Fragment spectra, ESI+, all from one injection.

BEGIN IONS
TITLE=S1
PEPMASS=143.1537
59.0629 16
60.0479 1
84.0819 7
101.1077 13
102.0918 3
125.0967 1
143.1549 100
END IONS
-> Ion C8H19N2+, likely [M+H]+ of C8H18N2; structure open. RT 522 s.
Annotated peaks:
143.1549 = C8H19N2+ precursor
101.1077 = C5H13N2+ (C3H6 lost)
84.0819 = C5H10N+ (C3H9N lost)
Possible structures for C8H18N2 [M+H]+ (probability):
0.06 N,N'-di(propan-2-yl)ethene-1,2-diamine, CC(C)NC=CNC(C)C
0.06 N,N'-di(propan-2-yl)ethanimidamide, CC(=NC(C)C)NC(C)C
0.88 something else

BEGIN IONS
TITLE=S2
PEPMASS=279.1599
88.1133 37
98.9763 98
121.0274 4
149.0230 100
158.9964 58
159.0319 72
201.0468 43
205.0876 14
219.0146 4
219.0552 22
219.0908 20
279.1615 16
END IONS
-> Reads as calcium adduct ion (CaC10H27N2O4+). RT 506 s.

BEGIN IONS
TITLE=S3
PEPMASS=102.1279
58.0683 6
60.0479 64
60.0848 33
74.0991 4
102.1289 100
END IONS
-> Tentative composition C6H16N+. RT 504 s.

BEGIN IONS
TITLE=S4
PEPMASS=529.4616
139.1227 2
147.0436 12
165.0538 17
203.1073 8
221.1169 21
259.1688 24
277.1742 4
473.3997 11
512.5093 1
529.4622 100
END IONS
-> Tentatively CCCCCCCCCCCCCCCCCCOC(=O)C=Cc1cc(C(C)(C)C)c(O)c(C(C)(C)C)c1 or a related isomer (C35H60O3, [M+H]+). RT 501 s.
Annotated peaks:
529.4622 = C35H61O3+ precursor
473.3997 = C31H53O3+ (C4H8 lost)
259.1688 = C17H23O2+
221.1169 = C13H17O3+
203.1073 = C13H15O2+
165.0538 = C9H9O3+
147.0436 = C9H7O2+
Possible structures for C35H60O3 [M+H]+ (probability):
0.67 CCCCCCCCCCCCCCCCCCOC(=O)C=Cc1cc(C(C)(C)C)c(O)c(C(C)(C)C)c1
0.33 something else

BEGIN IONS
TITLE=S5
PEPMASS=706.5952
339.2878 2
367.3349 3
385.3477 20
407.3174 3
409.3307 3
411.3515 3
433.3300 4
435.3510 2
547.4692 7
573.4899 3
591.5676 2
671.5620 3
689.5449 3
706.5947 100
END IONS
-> Tentative composition C43H80NO6+. RT 517 s.
Annotated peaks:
706.5947 = C43H80NO6+ precursor
671.5620 = C43H75O5+ (H2O + NH3 lost)
573.4899 = C37H65O4+
433.3300 = C27H45O4+
409.3307 = C25H45O4+
407.3174 = C25H43O4+
385.3477 = C27H45O+
367.3349 = C27H43+
339.2878 = C21H39O3+

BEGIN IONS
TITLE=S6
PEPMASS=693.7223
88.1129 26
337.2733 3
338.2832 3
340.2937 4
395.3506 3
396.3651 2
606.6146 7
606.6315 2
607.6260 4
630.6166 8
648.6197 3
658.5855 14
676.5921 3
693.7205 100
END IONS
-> Likely inorganic or metal-containing ion. A better scan would help confirm this. RT 514 s.

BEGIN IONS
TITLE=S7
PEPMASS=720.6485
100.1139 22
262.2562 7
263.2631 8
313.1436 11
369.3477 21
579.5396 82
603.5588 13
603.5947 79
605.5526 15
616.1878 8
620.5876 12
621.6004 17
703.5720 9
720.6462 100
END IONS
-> Tentative composition C45H86NO5+. A better scan would help confirm this. RT 485 s.
Annotated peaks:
720.6462 = C45H86NO5+ precursor
621.6004 = C44H77O+ (CH9NO4 lost)
620.5876 = C44H76O+•
605.5526 = C39H73O4+
603.5588 = C39H73NO3+•
579.5396 = C37H71O4+

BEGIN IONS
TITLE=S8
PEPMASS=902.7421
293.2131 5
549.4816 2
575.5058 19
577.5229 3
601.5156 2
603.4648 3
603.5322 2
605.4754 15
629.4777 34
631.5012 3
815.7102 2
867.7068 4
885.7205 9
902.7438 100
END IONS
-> Tentative composition C55H100NO8+. RT 523 s.
Annotated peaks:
902.7438 = C55H100NO8+ precursor
885.7205 = C55H97O8+ (NH3 lost)
867.7068 = C55H95O7+ (H2O + NH3 lost)
815.7102 = C52H95O6+ (C3H5NO2 lost)
629.4777 = C39H65O6+
605.4754 = C37H65O6+
603.5322 = C39H71O4+
603.4648 = C37H63O6+
575.5058 = C37H67O4+
293.2131 = C18H29O3+

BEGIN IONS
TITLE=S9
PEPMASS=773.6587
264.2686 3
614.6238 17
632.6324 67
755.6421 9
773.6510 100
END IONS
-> A weak lead: PE-Cer 42:1;O2, C44H89N2O6P, [M+H]+. RT 496 s.
Annotated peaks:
773.6510 = C44H90N2O6P+ precursor
755.6421 = C44H88N2O5P+ (H2O lost)
632.6324 = C42H82NO2+
614.6238 = C42H80NO+
264.2686 = C18H34N+

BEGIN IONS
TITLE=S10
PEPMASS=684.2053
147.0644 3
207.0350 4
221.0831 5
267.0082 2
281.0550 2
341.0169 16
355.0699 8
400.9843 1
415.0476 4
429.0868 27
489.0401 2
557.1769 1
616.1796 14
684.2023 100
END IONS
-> Likely siloxane background ion. RT 485 s.

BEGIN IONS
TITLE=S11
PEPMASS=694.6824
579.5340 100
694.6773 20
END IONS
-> Likely inorganic or metal-containing ion. RT 522 s.

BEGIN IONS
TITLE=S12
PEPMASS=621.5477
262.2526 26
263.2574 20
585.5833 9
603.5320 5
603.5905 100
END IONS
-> Tentative composition C39H73O5+. Some main peaks are unassigned, so the spectrum may be mixed. RT 484 s.

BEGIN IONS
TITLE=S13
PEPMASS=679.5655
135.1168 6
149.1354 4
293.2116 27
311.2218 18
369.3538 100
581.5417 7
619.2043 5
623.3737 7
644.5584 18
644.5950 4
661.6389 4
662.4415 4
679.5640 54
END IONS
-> Tentative composition C45H75O4+. Likely class: Steroids and steroid derivatives. A better scan would help confirm this. RT 520 s.
Annotated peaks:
679.5640 = C45H75O4+ precursor
369.3538 = C27H45+
311.2218 = C18H31O4+
293.2116 = C18H29O3+
135.1168 = C10H15+

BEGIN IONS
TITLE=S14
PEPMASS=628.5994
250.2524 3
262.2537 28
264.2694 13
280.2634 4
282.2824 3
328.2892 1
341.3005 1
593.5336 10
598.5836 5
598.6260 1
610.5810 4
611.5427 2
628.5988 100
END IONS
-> The ion is C42H78NO2+. A better scan would help confirm this. RT 486 s.
Annotated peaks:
628.5988 = C42H78NO2+ precursor
280.2634 = C18H34NO+
264.2694 = C18H34N+
262.2537 = C18H32N+
250.2524 = C17H32N+

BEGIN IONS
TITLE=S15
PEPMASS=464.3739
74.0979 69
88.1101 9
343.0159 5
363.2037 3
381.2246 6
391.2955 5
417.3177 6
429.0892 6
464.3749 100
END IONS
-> Tentative composition C28H50NO4+. A better scan would help confirm this. RT 519 s.

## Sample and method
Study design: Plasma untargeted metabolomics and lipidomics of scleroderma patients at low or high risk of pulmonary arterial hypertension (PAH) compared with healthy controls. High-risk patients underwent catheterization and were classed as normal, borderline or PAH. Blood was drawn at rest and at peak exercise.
Run type: pooled QC
Method: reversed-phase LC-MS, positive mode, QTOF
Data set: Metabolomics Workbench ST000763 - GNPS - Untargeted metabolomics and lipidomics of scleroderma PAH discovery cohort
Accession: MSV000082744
